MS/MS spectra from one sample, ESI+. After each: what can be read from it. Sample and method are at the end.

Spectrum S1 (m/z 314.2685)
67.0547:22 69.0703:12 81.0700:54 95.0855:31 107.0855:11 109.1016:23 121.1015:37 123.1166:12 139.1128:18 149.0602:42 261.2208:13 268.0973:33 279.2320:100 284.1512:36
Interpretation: Main product ions: 279.2320 C18H31O2+, 121.1015 C9H13+, 81.0700 C6H9+. C18H36NO3+; most likely C18H32O3 as [M+NH4]+. No structure assigned. Retention time: 406 s.

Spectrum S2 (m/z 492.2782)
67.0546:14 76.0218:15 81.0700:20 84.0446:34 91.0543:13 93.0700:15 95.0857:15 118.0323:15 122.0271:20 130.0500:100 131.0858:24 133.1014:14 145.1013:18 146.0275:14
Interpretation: Candidate ion formulas, none certain: C27H42NO5S+ 0.63. Assuming C27H42NO5S+: assigned ions: 131.0858 C10H11+, 130.0500 C5H8NO3+, 122.0271 C3H8NO2S+, 84.0446 C4H6NO+. Retention time: 404 s.

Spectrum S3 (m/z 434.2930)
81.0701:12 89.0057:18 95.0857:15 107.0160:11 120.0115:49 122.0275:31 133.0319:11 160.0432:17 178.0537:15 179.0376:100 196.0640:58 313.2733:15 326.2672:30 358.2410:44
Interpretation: Assigned ions: 196.0640 C6H14NO4S+, 179.0376 C6H11O4S+, 120.0115 C3H6NO2S+. Tentatively CCCCCCCCCCCCCCCC(=O)NC(CSCC(O)CO)C(=O)O or a related isomer (C22H43NO5S, [M+H]+). Retention time: 405 s.
Candidates for C22H43NO5S [M+H]+, with the chance of each: CCCCCCCCCCCCCCCC(=O)NC(CSCC(O)CO)C(=O)O, p=50% | CCCCCCCCCCCCCCCC(=O)NC(CSC(CO)CO)C(=O)O, p=9% | something else, p=41%

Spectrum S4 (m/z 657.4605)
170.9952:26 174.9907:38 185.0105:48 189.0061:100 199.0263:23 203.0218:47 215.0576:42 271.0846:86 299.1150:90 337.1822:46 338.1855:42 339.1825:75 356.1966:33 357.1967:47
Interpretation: Candidate ion formulas, none certain: C35H66N2O7P+ 0.16. Retention time: 418 s.

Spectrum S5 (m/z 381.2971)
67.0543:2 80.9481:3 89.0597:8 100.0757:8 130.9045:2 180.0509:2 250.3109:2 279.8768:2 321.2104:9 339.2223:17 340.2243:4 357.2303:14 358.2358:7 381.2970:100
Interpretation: By mass alone: 89.0597 C4H9O2+, 67.0543 C5H7+. Possible markers: 89.0597 (polyethylene glycol unit). Retention time: 431 s.

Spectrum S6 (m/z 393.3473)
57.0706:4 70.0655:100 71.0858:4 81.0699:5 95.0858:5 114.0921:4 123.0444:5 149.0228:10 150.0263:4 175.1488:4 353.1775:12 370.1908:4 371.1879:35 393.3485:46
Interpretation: By mass alone: 95.0858 C7H11+, 70.0655 C4H8N+. Possible markers: 70.0655 (proline immonium). Retention time: 431 s.

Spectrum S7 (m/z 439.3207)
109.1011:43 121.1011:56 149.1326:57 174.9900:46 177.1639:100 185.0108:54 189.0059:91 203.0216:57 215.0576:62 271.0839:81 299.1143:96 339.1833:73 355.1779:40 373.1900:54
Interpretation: Peaks explained: 177.1639 C13H21+, 149.1326 C11H17+, 121.1011 C9H13+. C29H43O3+; most likely C29H42O3 as [M+H]+. No structure assigned. Retention time: 419 s.

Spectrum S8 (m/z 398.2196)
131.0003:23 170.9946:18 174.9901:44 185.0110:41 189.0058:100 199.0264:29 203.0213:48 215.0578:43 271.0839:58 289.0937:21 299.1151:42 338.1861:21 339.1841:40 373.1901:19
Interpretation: No confident match or formula. Retention time: 416 s.

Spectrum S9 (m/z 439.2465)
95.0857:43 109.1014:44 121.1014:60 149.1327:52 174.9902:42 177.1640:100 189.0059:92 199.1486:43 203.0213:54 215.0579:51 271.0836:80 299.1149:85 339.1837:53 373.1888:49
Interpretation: By mass alone: 149.1327 C11H17+, 121.1014 C9H13+, 109.1014 C8H13+, 95.0857 C7H11+. Retention time: 419 s.

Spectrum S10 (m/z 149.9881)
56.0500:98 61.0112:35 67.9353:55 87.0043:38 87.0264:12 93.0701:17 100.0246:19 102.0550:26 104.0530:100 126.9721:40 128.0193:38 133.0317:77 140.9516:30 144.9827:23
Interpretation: No annotation. Retention time: 408 s.

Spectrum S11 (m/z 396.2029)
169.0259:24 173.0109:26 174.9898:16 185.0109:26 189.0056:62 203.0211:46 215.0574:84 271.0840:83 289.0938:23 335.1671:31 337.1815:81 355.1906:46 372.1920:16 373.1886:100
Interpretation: No confident match or formula. Retention time: 429 s.

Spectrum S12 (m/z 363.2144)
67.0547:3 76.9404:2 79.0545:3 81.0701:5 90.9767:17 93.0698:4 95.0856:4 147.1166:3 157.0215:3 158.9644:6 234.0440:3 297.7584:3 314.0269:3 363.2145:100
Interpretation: Best ion formula, uncertain: C19H32NaO5+. Another ion of the same compound would help confirm this. Retention time: 408 s.

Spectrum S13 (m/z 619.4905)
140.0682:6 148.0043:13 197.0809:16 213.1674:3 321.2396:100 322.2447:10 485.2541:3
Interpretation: C36H68NaO6+; most likely C18H34O3 as [2M+Na]+. No structure assigned. Another ion of the same compound would help confirm this. Retention time: 430 s.

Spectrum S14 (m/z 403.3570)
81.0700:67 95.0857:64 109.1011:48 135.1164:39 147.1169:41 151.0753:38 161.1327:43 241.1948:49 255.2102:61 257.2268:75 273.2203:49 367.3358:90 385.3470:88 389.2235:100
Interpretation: Fragment formulas: 385.3470 C27H45O+, 367.3358 C27H43+, 273.2203 C19H29O+, 257.2268 C19H29+, 95.0857 C7H11+, 81.0700 C6H9+. Ion formula C27H47O2+; adduct and structure open. Likely class: Steroids and steroid derivatives. Retention time: 422 s.

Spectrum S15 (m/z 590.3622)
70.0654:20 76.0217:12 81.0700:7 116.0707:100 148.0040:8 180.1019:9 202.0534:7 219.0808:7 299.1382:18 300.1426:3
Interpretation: Peaks explained: 299.1382 C17H19N2O3+, 180.1019 C10H14NO2+, 116.0707 C5H10NO2+, 81.0700 C6H9+, 76.0217 C2H6NS+, 70.0654 C4H8N+. Best ion formula, uncertain: C32H52N3O5S+. Retention time: 425 s.

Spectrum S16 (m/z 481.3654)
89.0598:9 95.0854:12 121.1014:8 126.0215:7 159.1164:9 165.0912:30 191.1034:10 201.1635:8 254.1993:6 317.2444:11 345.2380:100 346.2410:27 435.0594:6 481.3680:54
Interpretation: By mass alone: 159.1164 C12H15+, 121.1014 C9H13+, 95.0854 C7H11+, 89.0598 C4H9O2+. Retention time: 431 s.

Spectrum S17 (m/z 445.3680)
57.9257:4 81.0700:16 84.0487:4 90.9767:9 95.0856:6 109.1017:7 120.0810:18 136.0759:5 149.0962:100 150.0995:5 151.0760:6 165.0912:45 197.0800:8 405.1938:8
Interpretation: Candidate ion formulas, none certain: C29H49O3+ 0.56. By mass alone: 109.1017 C8H13+, 95.0856 C7H11+, 81.0700 C6H9+. Retention time: 432 s.

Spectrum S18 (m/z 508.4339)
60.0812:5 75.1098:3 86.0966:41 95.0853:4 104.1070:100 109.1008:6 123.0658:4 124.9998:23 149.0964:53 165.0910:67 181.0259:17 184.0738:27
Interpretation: Candidate ion formulas, none certain: C31H58NO4+ 0.33. By mass alone: 109.1008 C8H13+, 104.1070 C5H14NO+, 86.0966 C5H12N+. Possible markers: 104.1070 (choline). Retention time: 426 s.

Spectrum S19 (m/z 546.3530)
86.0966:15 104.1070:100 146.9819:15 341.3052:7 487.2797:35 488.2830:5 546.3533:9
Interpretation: Peaks explained: 487.2797 C23H45NaO7P+, 104.1070 C5H14NO+, 86.0966 C5H12N+. C26H54NNaO7P+; most likely C26H54NO7P as [M+Na]+. No structure assigned. Likely class: Glycerophospholipids. Retention time: 412 s.

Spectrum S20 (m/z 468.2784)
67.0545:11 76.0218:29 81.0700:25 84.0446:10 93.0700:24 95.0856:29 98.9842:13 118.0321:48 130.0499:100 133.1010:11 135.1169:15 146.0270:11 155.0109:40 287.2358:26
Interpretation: Fragments: 287.2358 C20H31O+, 130.0499 C5H8NO3+, 118.0321 C4H8NOS+, 95.0856 C7H11+, 81.0700 C6H9+, 76.0218 C2H6NS+. C25H42NO5S+; most likely C25H41NO5S as [M+H]+. No structure assigned. Retention time: 409 s.
Candidates for C25H41NO5S [M+H]+, with the chance of each: Cyslabdan, C=CC(C)=CCC1C2(C)CCCC(C)(C)C2CC(O)C1(O)CSCC(NC(C)=O)C(=O)O, p=19% | something else, p=81%

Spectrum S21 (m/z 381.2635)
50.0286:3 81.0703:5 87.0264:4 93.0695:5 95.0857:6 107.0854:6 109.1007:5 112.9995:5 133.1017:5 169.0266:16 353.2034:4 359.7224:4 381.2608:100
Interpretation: By mass alone: 133.1017 C10H13+, 109.1007 C8H13+, 107.0854 C8H11+, 95.0857 C7H11+, 93.0695 C7H9+, 81.0703 C6H9+. Retention time: 405 s.

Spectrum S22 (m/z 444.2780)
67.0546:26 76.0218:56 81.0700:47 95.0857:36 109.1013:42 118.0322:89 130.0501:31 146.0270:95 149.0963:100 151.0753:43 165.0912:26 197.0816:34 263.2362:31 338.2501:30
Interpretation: Fragment formulas: 149.0963 C10H13O+, 146.0270 C5H8NO2S+, 118.0322 C4H8NOS+. Best ion formula, uncertain: C23H42NO5S+. Retention time: 414 s.

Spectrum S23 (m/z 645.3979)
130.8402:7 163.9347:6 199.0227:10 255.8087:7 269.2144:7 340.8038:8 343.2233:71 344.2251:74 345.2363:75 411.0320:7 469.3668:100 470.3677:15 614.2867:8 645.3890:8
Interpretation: Best ion formula, uncertain: C35H58NaO9+. Retention time: 427 s.

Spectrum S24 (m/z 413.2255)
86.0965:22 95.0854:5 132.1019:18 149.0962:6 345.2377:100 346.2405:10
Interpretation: Candidate ion formulas, none certain: C24H33N2O2S+ 0.21. By mass alone: 95.0854 C7H11+, 86.0965 C5H12N+. Possible markers: 86.0965 (leucine or isoleucine immonium). Retention time: 421 s.

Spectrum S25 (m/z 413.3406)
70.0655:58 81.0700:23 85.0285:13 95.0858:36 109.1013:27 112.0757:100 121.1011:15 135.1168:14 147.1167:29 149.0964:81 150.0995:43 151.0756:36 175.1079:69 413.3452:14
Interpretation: By mass alone: 147.1167 C11H15+, 135.1168 C10H15+, 121.1011 C9H13+, 109.1013 C8H13+, 95.0858 C7H11+, 85.0285 C4H5O2+, 81.0700 C6H9+, 70.0655 C4H8N+. Possible markers: 70.0655 (proline immonium). Retention time: 410 s.

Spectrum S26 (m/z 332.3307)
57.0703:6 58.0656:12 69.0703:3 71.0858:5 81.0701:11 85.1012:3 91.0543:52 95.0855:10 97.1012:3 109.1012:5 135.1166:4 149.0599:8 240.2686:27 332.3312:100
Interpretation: Assigned ions: 240.2686 C16H34N+, 91.0543 C7H7+. [M]+ of C23H42N; probably Benzyl-dimethyl-tetradecylammonium, CCCCCCCCCCCCCC[N+](C)(C)Cc1ccccc1 or a near isomer. Retention time: 412 s.
Candidates for C23H42N [M]+, with the chance of each: Benzyl-dimethyl-tetradecylammonium, CCCCCCCCCCCCCC[N+](C)(C)Cc1ccccc1, p=89% | something else, p=11%

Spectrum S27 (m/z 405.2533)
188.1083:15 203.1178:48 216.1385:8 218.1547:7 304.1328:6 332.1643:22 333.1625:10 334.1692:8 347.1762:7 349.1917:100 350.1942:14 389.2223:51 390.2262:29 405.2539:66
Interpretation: Best ion formula, uncertain: C26H33N2O2+. Retention time: 428 s.

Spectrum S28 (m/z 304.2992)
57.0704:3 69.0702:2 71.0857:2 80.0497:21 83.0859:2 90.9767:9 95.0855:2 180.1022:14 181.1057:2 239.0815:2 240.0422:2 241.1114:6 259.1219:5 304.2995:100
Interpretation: Ion formula C21H38N+; adduct and structure open. This scan alone may not settle the call. Retention time: 431 s.

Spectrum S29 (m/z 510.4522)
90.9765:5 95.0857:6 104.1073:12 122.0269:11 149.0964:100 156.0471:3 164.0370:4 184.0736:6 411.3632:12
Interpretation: Candidate ion formulas, none certain: C31H60NO4+ 0.72. Assuming C31H60NO4+: fragments: 411.3632 C29H47O+, 149.0964 C10H13O+, 104.1073 C5H14NO+, 95.0857 C7H11+. Retention time: 407 s.
